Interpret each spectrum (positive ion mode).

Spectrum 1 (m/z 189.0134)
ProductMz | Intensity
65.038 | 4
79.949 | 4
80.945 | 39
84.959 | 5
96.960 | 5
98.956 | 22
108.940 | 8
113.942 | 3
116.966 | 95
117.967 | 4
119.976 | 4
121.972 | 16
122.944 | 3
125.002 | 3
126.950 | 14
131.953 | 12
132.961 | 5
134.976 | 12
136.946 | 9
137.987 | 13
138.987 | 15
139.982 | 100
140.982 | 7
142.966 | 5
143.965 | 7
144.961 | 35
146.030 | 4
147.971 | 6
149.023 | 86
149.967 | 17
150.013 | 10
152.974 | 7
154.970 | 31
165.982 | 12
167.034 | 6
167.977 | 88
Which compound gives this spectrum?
Reads as inorganic or metal-containing ion. (p = 0.80). tR 232 s.

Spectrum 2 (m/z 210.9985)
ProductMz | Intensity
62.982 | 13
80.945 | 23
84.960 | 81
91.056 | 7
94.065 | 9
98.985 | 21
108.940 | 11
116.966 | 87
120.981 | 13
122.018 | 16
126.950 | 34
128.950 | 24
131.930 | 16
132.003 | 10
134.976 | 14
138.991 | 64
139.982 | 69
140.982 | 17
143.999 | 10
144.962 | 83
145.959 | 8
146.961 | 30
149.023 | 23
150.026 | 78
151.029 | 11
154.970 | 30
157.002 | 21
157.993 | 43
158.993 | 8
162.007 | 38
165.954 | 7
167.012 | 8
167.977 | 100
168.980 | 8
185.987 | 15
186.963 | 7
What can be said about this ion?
Reads as inorganic or metal-containing ion. (p = 0.80). tR 308 s.

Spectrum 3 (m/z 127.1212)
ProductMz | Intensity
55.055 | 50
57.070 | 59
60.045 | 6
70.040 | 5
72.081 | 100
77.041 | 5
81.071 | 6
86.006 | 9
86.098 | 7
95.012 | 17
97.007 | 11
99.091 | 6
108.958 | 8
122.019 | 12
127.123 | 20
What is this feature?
Ion formula probably C7H15N2+. A better scan would help confirm this. (p = 0.87). tR 323 s.
Assigned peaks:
- 55.055 = C4H7+ (loss of C3H8N2)
- 57.070 = C4H9+ (loss of C3H6N2)
- 72.081 = C4H10N+ (loss of C3H5N)
- 99.091 = C5H11N2+ (loss of C2H4)
- 127.123 = C7H15N2+ precursor

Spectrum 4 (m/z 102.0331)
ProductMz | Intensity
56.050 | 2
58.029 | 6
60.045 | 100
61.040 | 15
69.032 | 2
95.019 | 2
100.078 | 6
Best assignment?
No confident match or formula. tR 325 s.

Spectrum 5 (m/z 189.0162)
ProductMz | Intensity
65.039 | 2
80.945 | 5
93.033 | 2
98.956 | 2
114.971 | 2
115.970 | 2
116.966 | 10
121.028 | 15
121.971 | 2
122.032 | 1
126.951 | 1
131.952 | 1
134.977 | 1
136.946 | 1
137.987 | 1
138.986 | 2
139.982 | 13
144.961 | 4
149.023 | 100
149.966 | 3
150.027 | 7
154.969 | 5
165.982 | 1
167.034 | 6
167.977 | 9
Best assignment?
Reads as inorganic or metal-containing ion. (p = 0.80). tR 377 s.

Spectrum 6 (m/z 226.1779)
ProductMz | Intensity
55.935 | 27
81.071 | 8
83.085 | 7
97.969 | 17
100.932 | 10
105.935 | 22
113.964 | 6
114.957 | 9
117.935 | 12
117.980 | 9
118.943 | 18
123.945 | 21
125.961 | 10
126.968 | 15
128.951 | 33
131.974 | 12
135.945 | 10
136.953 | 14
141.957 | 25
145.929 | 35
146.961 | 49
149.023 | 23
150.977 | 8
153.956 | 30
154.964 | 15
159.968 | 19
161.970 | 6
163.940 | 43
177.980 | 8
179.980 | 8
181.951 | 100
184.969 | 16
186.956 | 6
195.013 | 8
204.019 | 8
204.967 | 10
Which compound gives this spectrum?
No confident match or formula. tR 415 s.

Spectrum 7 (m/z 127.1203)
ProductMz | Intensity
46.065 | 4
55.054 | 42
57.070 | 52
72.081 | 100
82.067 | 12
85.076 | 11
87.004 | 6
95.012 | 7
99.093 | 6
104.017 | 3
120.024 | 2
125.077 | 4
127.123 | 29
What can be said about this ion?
Unknown. tR 423 s.

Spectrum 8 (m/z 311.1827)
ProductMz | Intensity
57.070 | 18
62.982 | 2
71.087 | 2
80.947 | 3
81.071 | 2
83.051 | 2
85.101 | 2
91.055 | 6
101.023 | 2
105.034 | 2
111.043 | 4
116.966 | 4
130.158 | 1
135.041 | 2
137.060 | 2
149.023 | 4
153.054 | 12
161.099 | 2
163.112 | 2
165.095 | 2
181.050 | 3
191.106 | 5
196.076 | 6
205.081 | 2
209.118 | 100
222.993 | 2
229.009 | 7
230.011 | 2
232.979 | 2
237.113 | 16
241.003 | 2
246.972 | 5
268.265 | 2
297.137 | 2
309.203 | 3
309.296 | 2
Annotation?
Ion formula probably C17H27O5+. This spectrum alone may not be enough to confirm it. (p = 0.56). tR 462 s.
Assigned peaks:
- 57.070 = C4H9+
- 91.055 = C7H7+
- 153.054 = C8H9O3+ (loss of C9H18O2)
- 191.106 = C12H15O2+ (loss of C5H12O3)
- 209.118 = C12H17O3+ (loss of C5H10O2)
- 237.113 = C13H17O4+ (loss of C4H10O)

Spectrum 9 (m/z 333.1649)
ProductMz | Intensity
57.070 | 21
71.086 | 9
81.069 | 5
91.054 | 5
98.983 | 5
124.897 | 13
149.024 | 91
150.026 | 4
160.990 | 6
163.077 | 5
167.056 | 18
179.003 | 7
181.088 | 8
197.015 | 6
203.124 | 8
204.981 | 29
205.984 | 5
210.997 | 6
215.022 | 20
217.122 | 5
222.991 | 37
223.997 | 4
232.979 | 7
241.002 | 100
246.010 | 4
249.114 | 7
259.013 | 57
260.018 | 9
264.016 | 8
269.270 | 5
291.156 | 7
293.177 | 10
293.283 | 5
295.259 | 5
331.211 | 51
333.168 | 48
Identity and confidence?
Small ions: 81.069 C6H9+, 71.086 C5H11+, 57.070 C4H9+. tR 464 s.

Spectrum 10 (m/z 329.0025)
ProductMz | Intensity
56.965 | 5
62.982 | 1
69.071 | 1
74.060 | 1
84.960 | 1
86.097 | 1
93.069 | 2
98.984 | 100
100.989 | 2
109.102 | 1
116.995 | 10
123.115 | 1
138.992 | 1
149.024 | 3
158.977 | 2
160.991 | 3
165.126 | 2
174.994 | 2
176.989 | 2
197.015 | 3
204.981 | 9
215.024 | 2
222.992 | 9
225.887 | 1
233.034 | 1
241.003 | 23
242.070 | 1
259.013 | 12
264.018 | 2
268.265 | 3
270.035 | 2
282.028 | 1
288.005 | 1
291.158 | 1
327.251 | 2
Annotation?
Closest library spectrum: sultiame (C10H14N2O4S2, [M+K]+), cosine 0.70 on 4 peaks; too weak to name it. tR 475 s.

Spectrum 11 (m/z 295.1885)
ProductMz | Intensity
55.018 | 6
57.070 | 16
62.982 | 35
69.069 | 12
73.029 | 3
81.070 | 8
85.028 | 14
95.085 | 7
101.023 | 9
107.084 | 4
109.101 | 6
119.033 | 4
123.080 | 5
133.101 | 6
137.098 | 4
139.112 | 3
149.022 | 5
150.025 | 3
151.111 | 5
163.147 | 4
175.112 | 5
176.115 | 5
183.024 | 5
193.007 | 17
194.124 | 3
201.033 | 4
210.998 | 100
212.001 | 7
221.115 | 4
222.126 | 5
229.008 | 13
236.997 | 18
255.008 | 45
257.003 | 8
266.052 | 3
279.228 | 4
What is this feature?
Ion formula probably C17H27O4+. Some main peaks are unassigned, so the spectrum may be mixed. tR 482 s.

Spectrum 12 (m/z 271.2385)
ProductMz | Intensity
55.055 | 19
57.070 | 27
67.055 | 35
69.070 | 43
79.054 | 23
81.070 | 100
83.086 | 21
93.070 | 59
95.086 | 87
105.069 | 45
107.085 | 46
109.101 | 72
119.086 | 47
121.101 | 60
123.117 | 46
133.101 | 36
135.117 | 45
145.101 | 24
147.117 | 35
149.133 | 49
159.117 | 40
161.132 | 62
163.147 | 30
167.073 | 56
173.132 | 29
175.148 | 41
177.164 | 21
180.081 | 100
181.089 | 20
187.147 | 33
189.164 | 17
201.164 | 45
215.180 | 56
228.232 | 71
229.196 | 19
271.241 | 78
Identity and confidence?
Composition C20H31+; not identified further. (p = 1.00). tR 542 s.
Assigned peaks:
- 55.055 = C4H7+
- 57.070 = C4H9+
- 67.055 = C5H7+
- 69.070 = C5H9+
- 79.054 = C6H7+ (loss of C14H24)
- 81.070 = C6H9+ (loss of C14H22)
- 83.086 = C6H11+ (loss of C14H20)
- 93.070 = C7H9+ (loss of C13H22)
- 95.086 = C7H11+ (loss of C13H20)
- 105.069 = C8H9+ (loss of C12H22)
- 107.085 = C8H11+ (loss of C12H20)
- 109.101 = C8H13+ (loss of C12H18)
- 119.086 = C9H11+ (loss of C11H20)
- 121.101 = C9H13+ (loss of C11H18)
- 123.117 = C9H15+ (loss of C11H16)
- 133.101 = C10H13+ (loss of C10H18)
- 135.117 = C10H15+ (loss of C10H16)
- 145.101 = C11H13+ (loss of C9H18)
- 147.117 = C11H15+ (loss of C9H16)
- 149.133 = C11H17+ (loss of C9H14)
- 159.117 = C12H15+ (loss of C8H16)
- 161.132 = C12H17+ (loss of C8H14)
- 173.132 = C13H17+ (loss of C7H14)
- 175.148 = C13H19+ (loss of C7H12)
- 177.164 = C13H21+ (loss of C7H10)
- 187.147 = C14H19+ (loss of C6H12)
- 189.164 = C14H21+ (loss of C6H10)
- 201.164 = C15H21+ (loss of C5H10)
- 215.180 = C16H23+ (loss of C4H8)
- 229.196 = C17H25+ (loss of C3H6)
- 271.241 = C20H31+ precursor

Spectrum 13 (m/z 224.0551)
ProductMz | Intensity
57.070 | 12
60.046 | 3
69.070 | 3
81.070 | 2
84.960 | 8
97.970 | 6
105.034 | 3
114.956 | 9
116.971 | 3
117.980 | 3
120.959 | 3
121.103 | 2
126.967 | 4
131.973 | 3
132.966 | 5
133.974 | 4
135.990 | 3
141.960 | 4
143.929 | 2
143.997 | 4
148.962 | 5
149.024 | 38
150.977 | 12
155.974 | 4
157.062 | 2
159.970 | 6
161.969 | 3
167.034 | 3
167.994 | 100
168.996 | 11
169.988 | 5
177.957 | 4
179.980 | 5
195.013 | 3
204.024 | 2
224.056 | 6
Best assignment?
Ion formula probably C11H14NS2+. (p = 0.58). tR 554 s.
Assigned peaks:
- 57.070 = C4H9+ (loss of C7H5NS2)
- 167.994 = C7H6NS2+ (loss of C4H8)
- 224.056 = C11H14NS2+ precursor
Chance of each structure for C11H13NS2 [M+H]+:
- Butylcaptax, CCCCSc1nc2ccccc2s1 (43%)
- 2-tert-butylsulfanyl-1,3-benzothiazole, CC(C)(C)Sc1nc2ccccc2s1 (5%)
- not listed (52%)

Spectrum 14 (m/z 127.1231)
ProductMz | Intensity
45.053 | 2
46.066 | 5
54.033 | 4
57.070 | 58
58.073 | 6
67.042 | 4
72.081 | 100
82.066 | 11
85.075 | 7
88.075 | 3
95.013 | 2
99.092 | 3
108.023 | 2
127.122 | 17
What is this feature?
Likely formula C7H14N2 ([M+H]+, ion C7H15N2+). (p = 0.87). tR 558 s.
Assigned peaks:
- 46.066 = C2H8N+ (loss of C5H7N)
- 54.033 = C3H4N+ (loss of C4H11N)
- 57.070 = C4H9+ (loss of C3H6N2)
- 72.081 = C4H10N+ (loss of C3H5N)
- 82.066 = C5H8N+ (loss of C2H7N)
- 85.075 = C4H9N2+ (loss of C3H6)
- 127.122 = C7H15N2+ precursor

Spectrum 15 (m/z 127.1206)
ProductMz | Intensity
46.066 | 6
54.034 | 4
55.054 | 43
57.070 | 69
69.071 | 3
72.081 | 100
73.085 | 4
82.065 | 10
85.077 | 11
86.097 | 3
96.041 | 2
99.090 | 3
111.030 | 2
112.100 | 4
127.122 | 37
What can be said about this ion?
Unknown. tR 560 s.

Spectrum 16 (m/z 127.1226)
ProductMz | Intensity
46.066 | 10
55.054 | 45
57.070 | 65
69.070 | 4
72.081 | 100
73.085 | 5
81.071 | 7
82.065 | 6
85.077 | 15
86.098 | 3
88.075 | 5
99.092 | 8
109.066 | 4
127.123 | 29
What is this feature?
Likely formula C7H14N2 ([M+H]+, ion C7H15N2+). (p = 0.90). tR 619 s.
Assigned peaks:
- 46.066 = C2H8N+ (loss of C5H7N)
- 55.054 = C4H7+ (loss of C3H8N2)
- 57.070 = C4H9+ (loss of C3H6N2)
- 69.070 = C5H9+ (loss of C2H6N2)
- 72.081 = C4H10N+ (loss of C3H5N)
- 81.071 = C6H9+ (loss of CH6N2)
- 82.065 = C5H8N+ (loss of C2H7N)
- 85.077 = C4H9N2+ (loss of C3H6)
- 99.092 = C5H11N2+ (loss of C2H4)
- 127.123 = C7H15N2+ precursor

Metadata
Species: Taonia atomaria
Acquired on: LCMS-qTOF
Preparation in this study: Algal surface extracted for 5 seconds with methanol; analysed by LC-qTOF mass spectrometry.
Material: algal surface extract
Extract: methanol, 5 s surface rinse
Study: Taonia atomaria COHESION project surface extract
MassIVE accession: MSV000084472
